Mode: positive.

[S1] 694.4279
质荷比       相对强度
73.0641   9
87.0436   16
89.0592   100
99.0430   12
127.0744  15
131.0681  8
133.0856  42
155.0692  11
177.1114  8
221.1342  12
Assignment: Ion formula probably C30H64NO16+. Retention time: 0.7 min.
Peaks:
  177.1114 C8H17O4+
  155.0692 C8H11O3+
  133.0856 C6H13O3+
  127.0744 C7H11O2+
  99.0430 C5H7O2+
  89.0592 C4H9O2+
  87.0436 C4H7O2+
  73.0641 C4H9O+
Chance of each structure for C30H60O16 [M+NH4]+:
  OCCOCCOCCOCCOCCOCCOCCOC=COCCOCCOCCOCCOCCOCCOCCO (in silico) 12%
  something else 88%

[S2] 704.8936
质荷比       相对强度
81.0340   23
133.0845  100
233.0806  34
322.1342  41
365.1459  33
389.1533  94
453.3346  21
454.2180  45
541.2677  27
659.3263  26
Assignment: Small ions: 81.0340 C5H5O+. No formula scored well. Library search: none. Retention time: 0.9 min.

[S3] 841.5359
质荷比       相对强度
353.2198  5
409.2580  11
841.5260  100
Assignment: Ion formula probably C40H82KO15+. This ion alone may not settle the call. Retention time: 3.1 min.
Peaks:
  841.5260 precursor
  409.2580 C23H37O6+

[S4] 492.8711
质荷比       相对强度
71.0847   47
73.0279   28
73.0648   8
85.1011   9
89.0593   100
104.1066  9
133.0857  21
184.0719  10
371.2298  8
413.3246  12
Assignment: Small ions: 104.1066 C5H14NO+, 89.0593 C4H9O2+, 85.1011 C6H13+, 73.0279 C3H5O2+, 71.0847 C5H11+. No formula scored well. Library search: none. Retention time: 3.3 min.

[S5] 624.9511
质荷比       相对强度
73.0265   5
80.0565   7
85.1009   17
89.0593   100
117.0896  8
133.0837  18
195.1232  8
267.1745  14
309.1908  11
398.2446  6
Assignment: Small ions: 89.0593 C4H9O2+, 85.1009 C6H13+. No formula scored well. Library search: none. Retention time: 3.3 min.

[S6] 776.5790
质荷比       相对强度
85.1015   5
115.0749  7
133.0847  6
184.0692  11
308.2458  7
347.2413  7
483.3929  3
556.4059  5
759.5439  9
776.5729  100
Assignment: Ion formula probably C38H82NO14+. This scan alone may not settle the call. Retention time: 3.3 min.
Peaks:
  776.5729 precursor
  759.5439 C38H79O14+ loss of NH3
  556.4059 C27H58NO10+
  347.2413 C18H35O6+
  115.0749 C6H11O2+
  85.1015 C6H13+

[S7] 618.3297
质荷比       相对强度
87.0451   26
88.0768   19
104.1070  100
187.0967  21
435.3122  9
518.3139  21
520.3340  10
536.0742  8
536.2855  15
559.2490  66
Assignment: Precursor loses C3H9N to 559.2490. Small ions: 104.1070 C5H14NO+, 87.0451 C4H7O2+. No formula scored well. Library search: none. Retention time: 3.6 min.

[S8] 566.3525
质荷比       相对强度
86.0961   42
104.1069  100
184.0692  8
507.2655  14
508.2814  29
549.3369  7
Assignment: Small ions: 104.1069 C5H14NO+, 86.0961 C5H12N+. No formula scored well. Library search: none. Retention time: 3.7 min.

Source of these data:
Instrument: 6560 Q-TOF LC/MS
Study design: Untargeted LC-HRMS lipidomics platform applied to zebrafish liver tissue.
Run details: run type: pooled QC
Data set: Lipidomics of zebrafish liver tissues
Tags: lipidomics
